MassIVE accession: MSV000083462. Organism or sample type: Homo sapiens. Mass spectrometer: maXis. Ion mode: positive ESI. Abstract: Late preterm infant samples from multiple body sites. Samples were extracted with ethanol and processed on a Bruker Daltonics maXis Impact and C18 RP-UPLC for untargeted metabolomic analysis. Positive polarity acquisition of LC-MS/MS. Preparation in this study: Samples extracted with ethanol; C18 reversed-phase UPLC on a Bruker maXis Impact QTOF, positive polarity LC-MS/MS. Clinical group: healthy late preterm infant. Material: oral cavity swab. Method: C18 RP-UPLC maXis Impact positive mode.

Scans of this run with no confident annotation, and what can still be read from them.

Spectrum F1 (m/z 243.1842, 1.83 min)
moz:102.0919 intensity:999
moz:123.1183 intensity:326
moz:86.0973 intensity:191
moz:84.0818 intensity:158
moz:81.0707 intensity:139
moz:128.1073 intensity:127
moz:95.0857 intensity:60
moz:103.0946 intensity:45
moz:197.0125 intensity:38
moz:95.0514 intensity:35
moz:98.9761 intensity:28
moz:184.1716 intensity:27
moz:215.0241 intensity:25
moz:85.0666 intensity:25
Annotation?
Low-mass fragments fit 95.0857 C7H11+, 86.0973 C5H12N+, 81.0707 C6H9+. No formula scored well. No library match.

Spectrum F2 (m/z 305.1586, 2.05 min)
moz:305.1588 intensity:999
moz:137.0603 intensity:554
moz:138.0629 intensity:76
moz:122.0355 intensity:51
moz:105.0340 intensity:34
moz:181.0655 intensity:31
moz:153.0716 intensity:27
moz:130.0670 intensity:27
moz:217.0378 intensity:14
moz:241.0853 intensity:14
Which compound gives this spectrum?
Low-mass fragments fit 137.0603 C8H9O2+. Ranked ion formulas (unconfirmed): C14H25O7+, score 0.31. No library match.

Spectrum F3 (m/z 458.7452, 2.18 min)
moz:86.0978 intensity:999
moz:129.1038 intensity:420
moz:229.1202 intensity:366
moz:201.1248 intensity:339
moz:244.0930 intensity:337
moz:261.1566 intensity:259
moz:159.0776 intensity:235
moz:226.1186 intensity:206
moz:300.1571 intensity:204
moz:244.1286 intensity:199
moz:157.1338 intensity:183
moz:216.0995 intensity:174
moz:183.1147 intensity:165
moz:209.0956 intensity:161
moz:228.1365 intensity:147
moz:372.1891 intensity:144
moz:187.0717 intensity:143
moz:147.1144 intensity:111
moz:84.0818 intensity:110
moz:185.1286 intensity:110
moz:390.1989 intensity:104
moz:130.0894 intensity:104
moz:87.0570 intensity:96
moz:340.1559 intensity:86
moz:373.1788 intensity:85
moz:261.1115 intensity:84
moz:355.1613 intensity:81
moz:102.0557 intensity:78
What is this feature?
Low-mass fragments fit 157.1338 C8H17N2O+, 102.0557 C4H8NO2+. No formula scored well. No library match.

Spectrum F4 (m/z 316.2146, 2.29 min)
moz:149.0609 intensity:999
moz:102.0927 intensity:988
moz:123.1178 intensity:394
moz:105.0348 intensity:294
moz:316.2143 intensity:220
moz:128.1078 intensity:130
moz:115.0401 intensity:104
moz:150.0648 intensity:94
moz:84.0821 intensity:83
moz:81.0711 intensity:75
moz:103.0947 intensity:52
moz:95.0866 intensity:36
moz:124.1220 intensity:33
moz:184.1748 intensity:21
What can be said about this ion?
Low-mass fragments fit 128.1078 C7H14NO+, 123.1178 C9H15+. No formula scored well. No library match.

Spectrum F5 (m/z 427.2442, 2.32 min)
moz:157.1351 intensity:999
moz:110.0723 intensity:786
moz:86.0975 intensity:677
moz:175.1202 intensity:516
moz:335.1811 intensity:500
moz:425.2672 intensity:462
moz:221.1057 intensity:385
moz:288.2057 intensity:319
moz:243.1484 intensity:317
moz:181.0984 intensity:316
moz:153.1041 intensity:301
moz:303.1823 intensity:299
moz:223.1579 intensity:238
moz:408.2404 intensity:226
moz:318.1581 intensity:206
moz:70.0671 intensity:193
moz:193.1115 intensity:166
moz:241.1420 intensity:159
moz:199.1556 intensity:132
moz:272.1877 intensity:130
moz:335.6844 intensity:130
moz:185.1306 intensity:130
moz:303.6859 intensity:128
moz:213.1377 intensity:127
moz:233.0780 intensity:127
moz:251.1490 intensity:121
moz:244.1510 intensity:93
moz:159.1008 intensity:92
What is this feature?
No formula scored well. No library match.

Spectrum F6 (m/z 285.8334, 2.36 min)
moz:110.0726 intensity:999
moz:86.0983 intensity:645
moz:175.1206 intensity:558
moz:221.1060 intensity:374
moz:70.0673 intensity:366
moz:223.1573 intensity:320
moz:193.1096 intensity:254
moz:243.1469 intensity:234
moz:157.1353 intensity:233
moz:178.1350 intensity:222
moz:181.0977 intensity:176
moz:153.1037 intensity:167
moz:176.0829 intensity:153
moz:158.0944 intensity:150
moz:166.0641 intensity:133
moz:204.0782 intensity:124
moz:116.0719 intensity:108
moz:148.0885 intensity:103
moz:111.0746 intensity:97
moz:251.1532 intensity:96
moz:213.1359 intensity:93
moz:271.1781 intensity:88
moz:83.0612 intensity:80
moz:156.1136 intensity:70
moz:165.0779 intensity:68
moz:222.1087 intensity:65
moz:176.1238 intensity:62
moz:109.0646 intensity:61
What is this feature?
Low-mass fragments fit 83.0612 C4H7N2+. No formula scored well. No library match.

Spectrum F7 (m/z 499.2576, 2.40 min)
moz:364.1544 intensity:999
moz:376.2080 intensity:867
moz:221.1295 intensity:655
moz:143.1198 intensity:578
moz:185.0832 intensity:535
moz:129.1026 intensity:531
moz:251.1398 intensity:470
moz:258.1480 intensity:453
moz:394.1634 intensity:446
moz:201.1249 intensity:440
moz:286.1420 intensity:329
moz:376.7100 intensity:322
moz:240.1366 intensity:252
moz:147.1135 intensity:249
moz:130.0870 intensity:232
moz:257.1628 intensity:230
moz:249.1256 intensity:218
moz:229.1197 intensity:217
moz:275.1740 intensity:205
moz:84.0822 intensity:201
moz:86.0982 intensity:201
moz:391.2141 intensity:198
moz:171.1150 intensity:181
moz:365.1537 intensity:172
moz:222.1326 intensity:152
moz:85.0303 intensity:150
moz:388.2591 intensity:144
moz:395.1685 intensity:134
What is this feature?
Low-mass fragments fit 130.0870 C6H12NO2+, 129.1026 C6H13N2O+. No formula scored well. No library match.

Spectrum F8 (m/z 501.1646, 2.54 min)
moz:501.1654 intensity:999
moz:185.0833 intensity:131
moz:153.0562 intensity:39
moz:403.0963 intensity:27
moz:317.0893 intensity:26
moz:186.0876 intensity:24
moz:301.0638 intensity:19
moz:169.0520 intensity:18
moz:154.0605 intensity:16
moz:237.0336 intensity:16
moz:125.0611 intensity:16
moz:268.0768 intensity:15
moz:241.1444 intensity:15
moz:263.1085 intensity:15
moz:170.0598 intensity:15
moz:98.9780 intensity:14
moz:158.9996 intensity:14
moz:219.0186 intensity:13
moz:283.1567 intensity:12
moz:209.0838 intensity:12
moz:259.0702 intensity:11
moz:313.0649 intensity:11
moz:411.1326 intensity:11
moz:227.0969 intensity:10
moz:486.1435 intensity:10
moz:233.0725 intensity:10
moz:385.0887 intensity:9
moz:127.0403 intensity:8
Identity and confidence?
No formula scored well. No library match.

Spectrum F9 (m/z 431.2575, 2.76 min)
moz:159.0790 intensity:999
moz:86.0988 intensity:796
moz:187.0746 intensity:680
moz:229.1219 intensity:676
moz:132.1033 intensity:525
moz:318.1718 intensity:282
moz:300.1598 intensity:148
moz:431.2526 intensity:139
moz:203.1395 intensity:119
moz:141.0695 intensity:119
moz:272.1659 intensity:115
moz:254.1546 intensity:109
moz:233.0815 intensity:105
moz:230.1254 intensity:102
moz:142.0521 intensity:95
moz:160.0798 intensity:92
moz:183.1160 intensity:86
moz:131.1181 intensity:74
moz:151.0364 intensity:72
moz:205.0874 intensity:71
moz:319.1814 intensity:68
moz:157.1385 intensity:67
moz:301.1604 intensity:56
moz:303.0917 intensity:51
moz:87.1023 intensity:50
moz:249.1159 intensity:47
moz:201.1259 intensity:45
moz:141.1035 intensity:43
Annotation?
Low-mass fragments fit 141.0695 C11H9+, 131.1181 C6H15N2O+. No formula scored well. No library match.

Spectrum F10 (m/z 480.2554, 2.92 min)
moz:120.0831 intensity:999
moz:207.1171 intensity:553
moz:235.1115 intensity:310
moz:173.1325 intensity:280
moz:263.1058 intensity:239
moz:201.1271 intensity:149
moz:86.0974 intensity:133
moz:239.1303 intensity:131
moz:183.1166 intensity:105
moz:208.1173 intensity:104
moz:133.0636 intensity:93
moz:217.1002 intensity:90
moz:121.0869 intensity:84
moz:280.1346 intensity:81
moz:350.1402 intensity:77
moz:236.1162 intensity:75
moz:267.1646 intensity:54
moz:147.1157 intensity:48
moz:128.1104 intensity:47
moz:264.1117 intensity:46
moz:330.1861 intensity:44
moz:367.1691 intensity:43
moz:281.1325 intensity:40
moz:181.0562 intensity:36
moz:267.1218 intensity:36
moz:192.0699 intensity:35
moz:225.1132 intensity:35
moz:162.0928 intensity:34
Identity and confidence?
Low-mass fragments fit 173.1325 C13H17+, 86.0974 C5H12N+. No formula scored well. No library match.

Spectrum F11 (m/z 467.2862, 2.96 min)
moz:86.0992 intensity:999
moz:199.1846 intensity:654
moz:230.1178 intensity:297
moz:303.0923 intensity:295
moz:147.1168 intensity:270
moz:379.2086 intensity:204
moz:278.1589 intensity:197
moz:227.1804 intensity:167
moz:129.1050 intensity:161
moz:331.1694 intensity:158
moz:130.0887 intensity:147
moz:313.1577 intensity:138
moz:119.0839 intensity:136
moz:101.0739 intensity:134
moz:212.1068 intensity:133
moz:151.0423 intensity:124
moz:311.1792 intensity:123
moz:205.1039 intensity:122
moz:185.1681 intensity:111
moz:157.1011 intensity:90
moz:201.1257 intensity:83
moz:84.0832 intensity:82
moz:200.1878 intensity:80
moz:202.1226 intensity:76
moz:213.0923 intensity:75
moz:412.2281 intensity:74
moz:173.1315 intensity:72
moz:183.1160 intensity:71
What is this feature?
Low-mass fragments fit 157.1011 C12H13+, 147.1168 C11H15+. No formula scored well. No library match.

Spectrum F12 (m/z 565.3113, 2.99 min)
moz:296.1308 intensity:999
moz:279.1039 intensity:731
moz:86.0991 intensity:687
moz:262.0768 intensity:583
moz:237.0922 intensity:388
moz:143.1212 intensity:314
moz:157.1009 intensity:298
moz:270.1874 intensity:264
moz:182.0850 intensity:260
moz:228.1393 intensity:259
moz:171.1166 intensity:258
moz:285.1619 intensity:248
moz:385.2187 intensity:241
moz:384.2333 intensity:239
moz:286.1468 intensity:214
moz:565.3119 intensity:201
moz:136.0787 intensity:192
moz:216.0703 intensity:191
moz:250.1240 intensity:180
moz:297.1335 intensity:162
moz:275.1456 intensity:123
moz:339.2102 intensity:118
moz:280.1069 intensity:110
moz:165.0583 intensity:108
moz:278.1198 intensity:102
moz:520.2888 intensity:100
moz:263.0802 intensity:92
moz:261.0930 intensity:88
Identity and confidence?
Low-mass fragments fit 171.1166 C13H15+, 157.1009 C12H13+. No formula scored well. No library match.

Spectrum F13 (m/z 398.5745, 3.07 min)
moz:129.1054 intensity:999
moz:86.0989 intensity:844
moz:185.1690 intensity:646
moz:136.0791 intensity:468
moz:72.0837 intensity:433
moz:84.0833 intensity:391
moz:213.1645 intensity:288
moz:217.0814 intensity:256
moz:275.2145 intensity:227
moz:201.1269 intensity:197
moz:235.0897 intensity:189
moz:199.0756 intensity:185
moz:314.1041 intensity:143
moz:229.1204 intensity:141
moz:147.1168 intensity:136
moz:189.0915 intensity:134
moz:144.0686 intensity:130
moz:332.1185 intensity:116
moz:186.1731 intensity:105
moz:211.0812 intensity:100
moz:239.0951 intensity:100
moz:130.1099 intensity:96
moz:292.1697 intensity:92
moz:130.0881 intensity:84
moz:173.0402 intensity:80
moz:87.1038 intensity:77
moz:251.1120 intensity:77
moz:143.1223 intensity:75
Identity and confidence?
Low-mass fragments fit 147.1168 C11H15+. No formula scored well. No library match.

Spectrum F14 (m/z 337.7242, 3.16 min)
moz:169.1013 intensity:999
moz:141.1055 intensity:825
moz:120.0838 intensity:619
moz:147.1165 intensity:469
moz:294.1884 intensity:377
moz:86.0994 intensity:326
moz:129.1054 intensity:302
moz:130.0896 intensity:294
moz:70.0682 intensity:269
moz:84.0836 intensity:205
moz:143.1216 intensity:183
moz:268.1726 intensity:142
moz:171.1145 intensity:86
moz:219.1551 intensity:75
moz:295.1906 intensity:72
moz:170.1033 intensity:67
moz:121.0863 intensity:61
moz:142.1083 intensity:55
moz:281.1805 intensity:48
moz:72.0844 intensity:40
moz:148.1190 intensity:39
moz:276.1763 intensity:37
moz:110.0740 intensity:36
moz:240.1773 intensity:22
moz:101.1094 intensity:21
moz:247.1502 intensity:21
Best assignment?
No formula scored well. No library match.

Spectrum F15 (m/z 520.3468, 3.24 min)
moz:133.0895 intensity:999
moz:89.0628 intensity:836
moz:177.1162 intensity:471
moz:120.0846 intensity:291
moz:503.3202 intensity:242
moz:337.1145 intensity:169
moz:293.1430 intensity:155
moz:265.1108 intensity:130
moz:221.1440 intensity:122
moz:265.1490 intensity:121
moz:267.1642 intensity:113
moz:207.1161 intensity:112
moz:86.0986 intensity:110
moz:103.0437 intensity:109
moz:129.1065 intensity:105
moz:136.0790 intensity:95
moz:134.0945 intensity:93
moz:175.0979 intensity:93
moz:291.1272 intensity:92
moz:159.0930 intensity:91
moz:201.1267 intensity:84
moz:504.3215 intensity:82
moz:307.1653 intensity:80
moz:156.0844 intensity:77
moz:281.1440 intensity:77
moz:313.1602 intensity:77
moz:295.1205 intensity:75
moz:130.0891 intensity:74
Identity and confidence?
Precursor loses NH3 to 503.3202. No formula scored well. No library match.

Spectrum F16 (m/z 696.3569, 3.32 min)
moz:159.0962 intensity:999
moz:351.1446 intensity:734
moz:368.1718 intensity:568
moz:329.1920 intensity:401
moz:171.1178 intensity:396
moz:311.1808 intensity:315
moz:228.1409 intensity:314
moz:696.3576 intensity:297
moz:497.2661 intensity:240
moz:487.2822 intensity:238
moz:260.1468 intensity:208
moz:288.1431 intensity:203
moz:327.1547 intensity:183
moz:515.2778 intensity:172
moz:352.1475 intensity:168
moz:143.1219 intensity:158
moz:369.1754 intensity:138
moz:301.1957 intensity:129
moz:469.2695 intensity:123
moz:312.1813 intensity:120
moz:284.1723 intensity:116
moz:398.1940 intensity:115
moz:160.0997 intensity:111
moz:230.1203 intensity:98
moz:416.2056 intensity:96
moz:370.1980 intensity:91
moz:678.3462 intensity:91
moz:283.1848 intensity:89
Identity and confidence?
Low-mass fragments fit 171.1178 C13H15+. No formula scored well. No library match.

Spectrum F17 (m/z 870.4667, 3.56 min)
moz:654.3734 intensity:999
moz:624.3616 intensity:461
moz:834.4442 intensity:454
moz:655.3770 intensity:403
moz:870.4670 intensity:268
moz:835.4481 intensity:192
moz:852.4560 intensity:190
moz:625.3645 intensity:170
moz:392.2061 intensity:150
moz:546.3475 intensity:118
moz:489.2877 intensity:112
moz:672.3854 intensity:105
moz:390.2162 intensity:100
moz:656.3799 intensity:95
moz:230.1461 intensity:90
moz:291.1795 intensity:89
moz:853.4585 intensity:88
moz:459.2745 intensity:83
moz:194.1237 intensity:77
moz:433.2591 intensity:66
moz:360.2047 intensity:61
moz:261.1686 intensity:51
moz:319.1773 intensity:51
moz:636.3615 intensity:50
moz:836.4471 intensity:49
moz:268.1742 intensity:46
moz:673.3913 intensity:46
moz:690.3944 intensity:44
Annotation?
Precursor loses H2O to 852.4560, 2 H2O to 834.4442. No formula scored well. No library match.

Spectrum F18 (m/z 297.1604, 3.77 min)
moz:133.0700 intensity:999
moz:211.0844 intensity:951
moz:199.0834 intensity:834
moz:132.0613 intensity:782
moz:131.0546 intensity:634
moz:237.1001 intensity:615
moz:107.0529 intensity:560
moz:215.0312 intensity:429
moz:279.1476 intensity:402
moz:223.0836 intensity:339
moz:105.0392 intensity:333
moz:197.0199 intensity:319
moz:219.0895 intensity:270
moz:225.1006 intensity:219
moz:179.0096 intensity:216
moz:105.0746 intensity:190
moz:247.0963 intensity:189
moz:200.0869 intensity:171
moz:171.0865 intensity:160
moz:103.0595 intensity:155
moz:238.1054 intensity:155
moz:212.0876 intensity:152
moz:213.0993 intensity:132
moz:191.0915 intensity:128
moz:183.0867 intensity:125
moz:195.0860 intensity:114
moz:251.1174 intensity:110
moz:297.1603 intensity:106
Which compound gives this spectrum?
Tentative composition C18H21N2O2+. This scan alone may not settle the call. Some main peaks are unassigned, so the spectrum may be mixed.

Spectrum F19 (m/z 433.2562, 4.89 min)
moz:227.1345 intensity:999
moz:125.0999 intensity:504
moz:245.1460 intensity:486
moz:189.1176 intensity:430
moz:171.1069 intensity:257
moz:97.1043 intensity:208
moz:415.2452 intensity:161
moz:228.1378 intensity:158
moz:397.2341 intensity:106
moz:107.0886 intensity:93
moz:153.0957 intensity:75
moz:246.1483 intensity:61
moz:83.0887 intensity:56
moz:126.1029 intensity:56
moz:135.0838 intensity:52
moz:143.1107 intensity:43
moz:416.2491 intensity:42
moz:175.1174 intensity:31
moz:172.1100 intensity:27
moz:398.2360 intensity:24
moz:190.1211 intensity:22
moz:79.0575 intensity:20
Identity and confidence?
Precursor loses H2O to 415.2452, 2 H2O to 397.2341. No formula scored well. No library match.
